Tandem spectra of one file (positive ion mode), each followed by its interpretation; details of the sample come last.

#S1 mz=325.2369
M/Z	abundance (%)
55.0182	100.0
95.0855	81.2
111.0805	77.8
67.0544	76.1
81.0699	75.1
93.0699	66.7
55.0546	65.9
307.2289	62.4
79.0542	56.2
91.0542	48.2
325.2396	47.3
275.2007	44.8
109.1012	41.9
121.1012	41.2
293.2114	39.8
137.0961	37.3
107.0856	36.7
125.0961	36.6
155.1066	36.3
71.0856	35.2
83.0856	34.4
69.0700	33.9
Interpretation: Tentatively the lipid FA 18:3;O2 methyl ester (C19H32O4, [M+H]+). Confidence 0.51. RT 2.9 min.
Peak formulas, by exact mass: 55.0182: C3H3O+; 55.0546: C4H7+; 67.0544: C5H7+; 69.0700: C5H9+; 71.0856: C5H11+; 79.0542: C6H7+; 81.0699: C6H9+; 83.0856: C6H11+; 91.0542: C7H7+; 93.0699: C7H9+; 95.0855: C7H11+; 107.0856: C8H11+; 109.1012: C8H13+; 111.0805: C7H11O+; 121.1012: C9H13+; 125.0961: C8H13O+; 137.0961: C9H13O+; 155.1066: C9H15O2+; 275.2007: C18H27O2+ loss of CH6O2; 293.2114: C18H29O3+ loss of CH4O; 325.2396: C19H33O4+ precursor

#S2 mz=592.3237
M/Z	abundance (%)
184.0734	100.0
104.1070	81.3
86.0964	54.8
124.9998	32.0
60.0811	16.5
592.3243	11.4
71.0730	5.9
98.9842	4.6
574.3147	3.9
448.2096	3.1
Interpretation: [M+H]+ of C28H50NO10P; a weak lead is 2-(prostaglandin H2)-glycero-3-phosphocholine, CCCCCC(O)C=CC1C2CC(OO2)C1CC=CCCCC(=O)OC(CO)COP(=O)([O-])OCC[N+](C)(C)C or something close to it. Class: Fatty Acyls. Confidence 0.52. RT 2.6 min.
Possible structures for C28H50NO10P [M+H]+ (probability): 17% 2-(prostaglandin H2)-glycero-3-phosphocholine, CCCCCC(O)C=CC1C2CC(OO2)C1CC=CCCCC(=O)OC(CO)COP(=O)([O-])OCC[N+](C)(C)C; 12% 2-(prostaglandin E2)-glycero-3-phosphocholine, CCCCCC(O)C=CC1C(O)CC(=O)C1CC=CCCCC(=O)OC(CO)COP(=O)([O-])OCC[N+](C)(C)C; 71% none of these
Peak formulas, by exact mass: 60.0811: C3H10N+; 86.0964: C5H12N+; 98.9842: H4O4P+; 104.1070: C5H14NO+; 124.9998: C2H6O4P+; 184.0734: C5H15NO4P+; 592.3243: C28H51NO10P+ precursor

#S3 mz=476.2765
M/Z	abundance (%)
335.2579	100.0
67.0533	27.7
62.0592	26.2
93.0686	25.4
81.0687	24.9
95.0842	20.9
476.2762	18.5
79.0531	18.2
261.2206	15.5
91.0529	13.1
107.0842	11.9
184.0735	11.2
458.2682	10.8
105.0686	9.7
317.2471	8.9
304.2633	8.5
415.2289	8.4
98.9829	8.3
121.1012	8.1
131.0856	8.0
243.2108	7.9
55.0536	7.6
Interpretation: Composition C23H43NO7P+; not identified further. Class: Glycerophospholipids. This scan alone may not settle the call. Confidence 0.97. RT 2.7 min.
Peak formulas, by exact mass: 55.0536: C4H7+; 62.0592: C2H8NO+; 67.0533: C5H7+; 121.1012: C9H13+; 131.0856: C10H11+; 184.0735: C5H15NO4P+; 243.2108: C18H27+; 261.2206: C18H29O+; 304.2633: C20H34NO+; 317.2471: C21H33O2+; 335.2579: C21H35O3+; 476.2762: C23H43NO7P+ precursor

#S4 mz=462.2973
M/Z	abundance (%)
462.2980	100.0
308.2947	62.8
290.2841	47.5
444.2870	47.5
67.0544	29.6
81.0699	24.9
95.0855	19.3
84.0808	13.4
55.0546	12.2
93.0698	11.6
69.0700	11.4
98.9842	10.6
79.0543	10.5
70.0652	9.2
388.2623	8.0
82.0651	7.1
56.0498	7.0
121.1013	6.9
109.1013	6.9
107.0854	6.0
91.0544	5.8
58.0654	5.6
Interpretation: Probably LPE O-18:3, C23H44NO6P, as [M+H]+. Confidence 0.84. RT 2.9 min.
Peak formulas, by exact mass: 55.0546: C4H7+; 56.0498: C3H6N+; 58.0654: C3H8N+; 67.0544: C5H7+; 69.0700: C5H9+; 70.0652: C4H8N+; 79.0543: C6H7+; 81.0699: C6H9+; 82.0651: C5H8N+; 84.0808: C5H10N+; 91.0544: C7H7+; 93.0698: C7H9+; 95.0855: C7H11+; 98.9842: H4O4P+; 107.0854: C8H11+; 109.1013: C8H13+; 121.1013: C9H13+; 290.2841: C20H36N+; 308.2947: C20H38NO+; 388.2623: C20H39NO4P+ loss of C3H6O2; 444.2870: C23H43NO5P+ loss of H2O; 462.2980: C23H45NO6P+ precursor

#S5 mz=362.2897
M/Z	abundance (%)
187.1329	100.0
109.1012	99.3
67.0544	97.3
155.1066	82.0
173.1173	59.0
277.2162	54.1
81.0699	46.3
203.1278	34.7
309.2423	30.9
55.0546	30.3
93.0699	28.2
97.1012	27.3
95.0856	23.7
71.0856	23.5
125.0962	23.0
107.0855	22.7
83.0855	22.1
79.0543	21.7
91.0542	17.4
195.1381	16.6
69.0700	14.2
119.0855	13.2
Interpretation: C19H40NO5+; most likely C19H36O5 as [M+NH4]+. No structure assigned. Class: Fatty Acyls. Confidence 0.99. RT 2.8 min.
Peak formulas, by exact mass: 55.0546: C4H7+; 67.0544: C5H7+; 69.0700: C5H9+; 71.0856: C5H11+; 79.0543: C6H7+; 81.0699: C6H9+; 83.0855: C6H11+; 91.0542: C7H7+; 93.0699: C7H9+; 95.0856: C7H11+; 97.1012: C7H13+; 107.0855: C8H11+; 109.1012: C8H13+; 119.0855: C9H11+; 125.0962: C8H13O+; 155.1066: C9H15O2+; 173.1173: C9H17O3+; 187.1329: C10H19O3+; 195.1381: C12H19O2+; 203.1278: C10H19O4+; 277.2162: C18H29O2+ loss of CH11NO3; 309.2423: C19H33O3+ loss of 2 H2O + NH3

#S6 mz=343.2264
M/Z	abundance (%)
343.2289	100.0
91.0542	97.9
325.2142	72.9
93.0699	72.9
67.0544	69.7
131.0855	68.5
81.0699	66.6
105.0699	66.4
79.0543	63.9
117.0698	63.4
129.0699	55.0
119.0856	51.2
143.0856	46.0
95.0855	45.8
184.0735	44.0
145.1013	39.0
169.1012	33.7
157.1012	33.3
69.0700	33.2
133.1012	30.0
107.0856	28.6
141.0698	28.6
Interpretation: By mass alone: 169.1012 C13H13+, 157.1012 C12H13+, 145.1013 C11H13+, 143.0856 C11H11+, 141.0698 C11H9+, 133.1012 C10H13+, 131.0855 C10H11+, 129.0699 C10H9+, 119.0856 C9H11+, 117.0698 C9H9+, 107.0856 C8H11+, 105.0699 C8H9+, 95.0855 C7H11+, 93.0699 C7H9+, 91.0542 C7H7+, 81.0699 C6H9+, 79.0543 C6H7+, 69.0700 C5H9+, 67.0544 C5H7+. Often a marker: 91.0542 (benzyl or tropylium); isomers are possible. RT 2.9 min.

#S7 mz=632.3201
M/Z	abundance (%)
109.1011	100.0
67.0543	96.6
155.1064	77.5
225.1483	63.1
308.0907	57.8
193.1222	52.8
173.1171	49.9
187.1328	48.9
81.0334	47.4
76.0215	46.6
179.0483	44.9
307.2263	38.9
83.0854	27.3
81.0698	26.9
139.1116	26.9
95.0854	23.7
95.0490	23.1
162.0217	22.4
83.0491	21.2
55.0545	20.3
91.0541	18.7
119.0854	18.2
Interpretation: Best ion formula, uncertain: C29H50N3O10S+. Confidence 0.72. RT 2.6 min.
Peak formulas, by exact mass: 55.0545: C4H7+; 67.0543: C5H7+; 76.0215: C2H6NS+; 81.0334: C5H5O+; 81.0698: C6H9+; 83.0491: C5H7O+; 83.0854: C6H11+; 91.0541: C7H7+; 95.0490: C6H7O+; 95.0854: C7H11+; 109.1011: C8H13+; 119.0854: C9H11+; 139.1116: C9H15O+; 155.1064: C9H15O2+; 162.0217: C5H8NO3S+; 173.1171: C9H17O3+; 187.1328: C10H19O3+; 193.1222: C12H17O2+; 225.1483: C13H21O3+; 307.2263: C19H31O3+

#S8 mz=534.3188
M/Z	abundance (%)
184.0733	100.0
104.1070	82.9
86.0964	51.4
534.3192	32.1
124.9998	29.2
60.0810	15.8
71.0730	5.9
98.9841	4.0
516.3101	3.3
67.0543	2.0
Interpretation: Probably PC 18:2, C26H48NO8P, as [M+H]+. Confidence 0.71. RT 2.7 min.
Peak formulas, by exact mass: 60.0810: C3H10N+; 86.0964: C5H12N+; 104.1070: C5H14NO+; 124.9998: C2H6O4P+; 184.0733: C5H15NO4P+; 534.3192: C26H49NO8P+ precursor

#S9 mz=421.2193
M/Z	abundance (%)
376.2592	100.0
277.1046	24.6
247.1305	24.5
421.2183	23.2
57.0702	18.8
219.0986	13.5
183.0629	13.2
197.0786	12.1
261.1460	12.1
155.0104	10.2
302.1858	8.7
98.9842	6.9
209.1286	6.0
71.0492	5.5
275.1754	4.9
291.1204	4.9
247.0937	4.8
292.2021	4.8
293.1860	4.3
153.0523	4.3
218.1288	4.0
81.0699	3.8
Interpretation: Best ion formula, uncertain: C21H34NaO7+. This scan alone may not settle the call. Confidence 0.74. RT 2.8 min.
Peak formulas, by exact mass: 57.0702: C4H9+; 71.0492: C4H7O+; 153.0523: C6H10NaO3+; 183.0629: C7H12NaO4+; 197.0786: C8H14NaO4+; 219.0986: C11H16NaO3+; 247.0937: C12H16NaO4+; 247.1305: C13H20NaO3+; 261.1460: C14H22NaO3+; 277.1046: C13H18NaO5+; 291.1204: C14H20NaO5+; 421.2183: C21H34NaO7+ precursor

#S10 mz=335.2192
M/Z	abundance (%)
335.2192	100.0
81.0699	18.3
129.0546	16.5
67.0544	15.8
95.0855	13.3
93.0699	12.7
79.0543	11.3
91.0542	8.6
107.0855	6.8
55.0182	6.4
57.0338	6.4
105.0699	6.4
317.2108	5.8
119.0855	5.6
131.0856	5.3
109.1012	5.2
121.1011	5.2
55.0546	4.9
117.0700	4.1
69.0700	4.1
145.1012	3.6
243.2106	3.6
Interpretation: C18H32NaO4+; most likely C18H32O4 as [M+Na]+. No structure assigned. Confidence 0.74. RT 2.9 min.
Peak formulas, by exact mass: 55.0182: C3H3O+; 55.0546: C4H7+; 57.0338: C3H5O+; 67.0544: C5H7+; 69.0700: C5H9+; 79.0543: C6H7+; 81.0699: C6H9+; 91.0542: C7H7+; 93.0699: C7H9+; 95.0855: C7H11+; 105.0699: C8H9+; 107.0855: C8H11+; 109.1012: C8H13+; 117.0700: C9H9+; 119.0855: C9H11+; 121.1011: C9H13+; 129.0546: C6H9O3+; 131.0856: C10H11+; 145.1012: C11H13+; 243.2106: C18H27+ loss of H5NaO4; 335.2192: C18H32NaO4+ precursor

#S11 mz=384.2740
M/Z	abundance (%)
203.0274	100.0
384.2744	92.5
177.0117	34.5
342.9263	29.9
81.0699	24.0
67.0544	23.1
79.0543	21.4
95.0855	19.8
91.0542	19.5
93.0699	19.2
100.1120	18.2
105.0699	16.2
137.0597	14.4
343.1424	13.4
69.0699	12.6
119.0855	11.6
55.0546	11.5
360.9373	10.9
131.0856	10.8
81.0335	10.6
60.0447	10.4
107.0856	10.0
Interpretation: Composition C21H38NO5+; not identified further. This scan alone may not settle the call. Confidence 0.93. RT 2.9 min.
Peak formulas, by exact mass: 55.0546: C4H7+; 67.0544: C5H7+; 69.0699: C5H9+; 79.0543: C6H7+; 81.0335: C5H5O+; 81.0699: C6H9+; 91.0542: C7H7+; 93.0699: C7H9+; 95.0855: C7H11+; 105.0699: C8H9+; 107.0856: C8H11+; 119.0855: C9H11+; 131.0856: C10H11+; 137.0597: C8H9O2+; 384.2744: C21H38NO5+ precursor

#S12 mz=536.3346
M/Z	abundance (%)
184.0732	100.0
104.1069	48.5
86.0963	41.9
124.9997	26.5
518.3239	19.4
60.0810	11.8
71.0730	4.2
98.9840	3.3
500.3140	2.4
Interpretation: Tentatively the lipid LPC 18:2;O (C26H50NO8P, [M+H]+). Confidence 0.95. RT 2.7 min.
Peak formulas, by exact mass: 60.0810: C3H10N+; 86.0963: C5H12N+; 104.1069: C5H14NO+; 124.9997: C2H6O4P+; 184.0732: C5H15NO4P+; 518.3239: C26H49NO7P+ loss of H2O

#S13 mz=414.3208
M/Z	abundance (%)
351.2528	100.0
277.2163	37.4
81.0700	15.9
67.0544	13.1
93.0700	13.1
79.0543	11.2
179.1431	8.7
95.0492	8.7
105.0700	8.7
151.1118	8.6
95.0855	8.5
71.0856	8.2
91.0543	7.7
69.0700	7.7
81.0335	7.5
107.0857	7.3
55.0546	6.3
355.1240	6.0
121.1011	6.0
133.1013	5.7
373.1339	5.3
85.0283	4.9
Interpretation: Best ion formula, uncertain: C23H44NO5+. This scan alone may not settle the call. Confidence 0.84. RT 2.9 min.
Peak formulas, by exact mass: 55.0546: C4H7+; 67.0544: C5H7+; 69.0700: C5H9+; 71.0856: C5H11+; 79.0543: C6H7+; 81.0335: C5H5O+; 81.0700: C6H9+; 85.0283: C4H5O2+; 91.0543: C7H7+; 93.0700: C7H9+; 95.0492: C6H7O+; 95.0855: C7H11+; 105.0700: C8H9+; 107.0857: C8H11+; 121.1011: C9H13+; 133.1013: C10H13+; 151.1118: C10H15O+; 179.1431: C12H19O+; 351.2528: C21H35O4+ loss of C2H9NO

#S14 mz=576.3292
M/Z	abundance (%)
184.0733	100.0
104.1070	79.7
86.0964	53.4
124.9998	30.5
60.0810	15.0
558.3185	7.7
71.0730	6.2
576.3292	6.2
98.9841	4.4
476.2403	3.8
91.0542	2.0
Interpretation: C28H51NO9P+; most likely C28H50NO9P as [M+H]+. No structure assigned. Class: Glycerophospholipids. Confidence 0.98. RT 2.6 min.
Peak formulas, by exact mass: 60.0810: C3H10N+; 86.0964: C5H12N+; 98.9841: H4O4P+; 104.1070: C5H14NO+; 124.9998: C2H6O4P+; 184.0733: C5H15NO4P+; 558.3185: C28H49NO8P+ loss of H2O; 576.3292: C28H51NO9P+ precursor

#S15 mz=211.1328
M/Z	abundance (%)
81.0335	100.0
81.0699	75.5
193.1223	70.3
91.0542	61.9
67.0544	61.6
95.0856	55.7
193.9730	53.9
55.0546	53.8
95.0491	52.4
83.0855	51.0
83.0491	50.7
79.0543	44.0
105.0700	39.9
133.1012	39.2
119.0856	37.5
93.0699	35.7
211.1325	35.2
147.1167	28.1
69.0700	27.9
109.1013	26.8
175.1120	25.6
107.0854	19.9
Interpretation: Neutral losses: H2O to 193.1223, 2 H2O to 175.1120, CH2O2 + H2O to 147.1167. By mass alone: 147.1167 C11H15+, 133.1012 C10H13+, 119.0856 C9H11+, 109.1013 C8H13+, 107.0854 C8H11+, 105.0700 C8H9+, 95.0856 C7H11+, 95.0491 C6H7O+, 93.0699 C7H9+, 91.0542 C7H7+, 83.0855 C6H11+, 83.0491 C5H7O+, 81.0699 C6H9+, 81.0335 C5H5O+, 79.0543 C6H7+, 69.0700 C5H9+, 67.0544 C5H7+, 55.0546 C4H7+. Often a marker: 91.0542 (benzyl or tropylium); isomers are possible. RT 2.7 min.

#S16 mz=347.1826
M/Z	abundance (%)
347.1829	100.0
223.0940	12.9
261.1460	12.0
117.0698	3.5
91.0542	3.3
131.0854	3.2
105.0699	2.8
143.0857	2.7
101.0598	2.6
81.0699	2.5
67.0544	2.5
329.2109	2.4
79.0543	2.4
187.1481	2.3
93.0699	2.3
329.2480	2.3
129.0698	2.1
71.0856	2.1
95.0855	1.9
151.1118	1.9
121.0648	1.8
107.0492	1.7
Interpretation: Best ion formula, uncertain: C18H28NaO5+. Confidence 0.69. RT 2.7 min.
Peak formulas, by exact mass: 67.0544: C5H7+; 71.0856: C5H11+; 79.0543: C6H7+; 81.0699: C6H9+; 91.0542: C7H7+; 93.0699: C7H9+; 95.0855: C7H11+; 101.0598: C5H9O2+; 105.0699: C8H9+; 107.0492: C7H7O+; 117.0698: C9H9+; 121.0648: C8H9O+; 129.0698: C10H9+; 131.0854: C10H11+; 143.0857: C11H11+; 151.1118: C10H15O+; 187.1481: C14H19+; 223.0940: C10H16NaO4+; 261.1460: C14H22NaO3+ loss of C4H6O2; 347.1829: C18H28NaO5+ precursor

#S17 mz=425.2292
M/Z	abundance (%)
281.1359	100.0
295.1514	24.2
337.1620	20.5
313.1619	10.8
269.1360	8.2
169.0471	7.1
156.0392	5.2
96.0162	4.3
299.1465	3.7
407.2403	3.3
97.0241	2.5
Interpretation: Best ion formula, uncertain: C21H38KO6+. This ion alone may not settle the call. RT 2.8 min.

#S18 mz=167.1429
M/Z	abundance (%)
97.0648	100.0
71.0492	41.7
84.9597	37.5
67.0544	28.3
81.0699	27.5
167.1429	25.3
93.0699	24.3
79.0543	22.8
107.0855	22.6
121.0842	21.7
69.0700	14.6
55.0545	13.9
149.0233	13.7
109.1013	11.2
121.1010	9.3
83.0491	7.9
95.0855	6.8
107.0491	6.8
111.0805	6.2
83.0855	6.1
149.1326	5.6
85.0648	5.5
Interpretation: C11H19O+; most likely C11H18O as [M+H]+. No structure assigned. Confidence 0.75. RT 3.0 min.
Possible structures for C11H18O [M+H]+ (probability): 18% undeca-1,3,5-trien-1-ol, CCCCCC=CC=CC=CO; 8% undec-1-yn-5-one, C#CCCC(=O)CCCCCC; 8% undeca-3,5-dien-2-one, CCCCCC=CC=CC(C)=O; 66% none of these
Peak formulas, by exact mass: 55.0545: C4H7+; 67.0544: C5H7+; 69.0700: C5H9+ loss of C6H10O; 71.0492: C4H7O+ loss of C7H12; 79.0543: C6H7+ loss of C5H12O; 81.0699: C6H9+ loss of C5H10O; 83.0491: C5H7O+ loss of C6H12; 83.0855: C6H11+ loss of C5H8O; 85.0648: C5H9O+ loss of C6H10; 93.0699: C7H9+ loss of C4H10O; 95.0855: C7H11+ loss of C4H8O; 97.0648: C6H9O+ loss of C5H10; 107.0855: C8H11+ loss of C3H8O; 109.1013: C8H13+ loss of C3H6O; 111.0805: C7H11O+ loss of C4H8; 121.1010: C9H13+ loss of C2H6O; 149.1326: C11H17+ loss of H2O; 167.1429: C11H19O+ precursor

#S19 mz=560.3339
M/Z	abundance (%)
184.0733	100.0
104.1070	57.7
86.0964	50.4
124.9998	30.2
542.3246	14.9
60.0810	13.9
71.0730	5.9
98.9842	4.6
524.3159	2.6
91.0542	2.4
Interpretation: C28H51NO8P+; most likely C28H50NO8P as [M+H]+. No structure assigned. Class: Glycerophospholipids. Confidence 0.99. RT 2.7 min.
Peak formulas, by exact mass: 60.0810: C3H10N+; 86.0964: C5H12N+; 98.9842: H4O4P+; 104.1070: C5H14NO+; 124.9998: C2H6O4P+; 184.0733: C5H15NO4P+; 542.3246: C28H49NO7P+ loss of H2O

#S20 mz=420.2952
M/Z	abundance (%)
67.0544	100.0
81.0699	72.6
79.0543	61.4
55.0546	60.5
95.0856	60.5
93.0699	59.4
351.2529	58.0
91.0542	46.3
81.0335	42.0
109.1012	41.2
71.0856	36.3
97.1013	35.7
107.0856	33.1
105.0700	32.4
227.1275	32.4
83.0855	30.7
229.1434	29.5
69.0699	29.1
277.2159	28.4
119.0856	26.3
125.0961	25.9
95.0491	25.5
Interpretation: Best ion formula, uncertain: C21H42NO7+. Confidence 0.68. RT 2.8 min.
Peak formulas, by exact mass: 55.0546: C4H7+; 67.0544: C5H7+; 69.0699: C5H9+; 71.0856: C5H11+; 79.0543: C6H7+; 81.0335: C5H5O+; 81.0699: C6H9+; 83.0855: C6H11+; 91.0542: C7H7+; 93.0699: C7H9+; 95.0491: C6H7O+; 95.0856: C7H11+; 97.1013: C7H13+; 105.0700: C8H9+; 107.0856: C8H11+; 109.1012: C8H13+; 119.0856: C9H11+; 125.0961: C8H13O+; 227.1275: C12H19O4+; 229.1434: C12H21O4+; 277.2159: C18H29O2+

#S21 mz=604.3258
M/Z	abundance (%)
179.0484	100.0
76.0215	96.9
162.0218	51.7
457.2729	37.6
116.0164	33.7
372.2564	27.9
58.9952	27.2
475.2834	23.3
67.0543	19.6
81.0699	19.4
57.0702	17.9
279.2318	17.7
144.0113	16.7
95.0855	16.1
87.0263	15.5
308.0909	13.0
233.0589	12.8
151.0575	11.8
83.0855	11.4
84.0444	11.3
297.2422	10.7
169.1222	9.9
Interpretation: C28H50N3O9S+; most likely C28H49N3O9S as [M+H]+. No structure assigned. Class: Carboxylic acids and derivatives. Confidence 0.80. RT 2.6 min.
Peak formulas, by exact mass: 57.0702: C4H9+; 58.9952: C2H3S+; 67.0543: C5H7+; 76.0215: C2H6NS+; 81.0699: C6H9+; 83.0855: C6H11+; 84.0444: C4H6NO+; 87.0263: C4H7S+; 95.0855: C7H11+; 116.0164: C4H6NOS+; 144.0113: C5H6NO2S+; 151.0575: C9H11S+; 162.0218: C5H8NO3S+; 169.1222: C10H17O2+; 279.2318: C18H31O2+; 297.2422: C18H33O3+; 372.2564: C20H38NO3S+; 457.2729: C23H41N2O5S+; 475.2834: C23H43N2O6S+

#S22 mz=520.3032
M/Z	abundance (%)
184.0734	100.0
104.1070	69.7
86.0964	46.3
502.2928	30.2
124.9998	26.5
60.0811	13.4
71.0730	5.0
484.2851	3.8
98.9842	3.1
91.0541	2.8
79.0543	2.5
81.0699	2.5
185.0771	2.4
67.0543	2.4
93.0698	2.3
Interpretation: Tentatively the lipid LPC 17:3;O (C25H46NO8P, [M+H]+). Confidence 0.65. RT 2.6 min.
Peak formulas, by exact mass: 60.0811: C3H10N+; 86.0964: C5H12N+; 104.1070: C5H14NO+; 124.9998: C2H6O4P+; 184.0734: C5H15NO4P+; 502.2928: C25H45NO7P+ loss of H2O

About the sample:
Source: Mus musculus
Instrument: Q Exactive
Preparation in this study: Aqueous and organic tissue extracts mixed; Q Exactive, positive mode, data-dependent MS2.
Run details: material: oesophagus tissue; method: Q Exactive, positive mode, ddMS2; extract: aqueous and organic extracts mixed
Project: Mice GIMap Oesophagus Positive
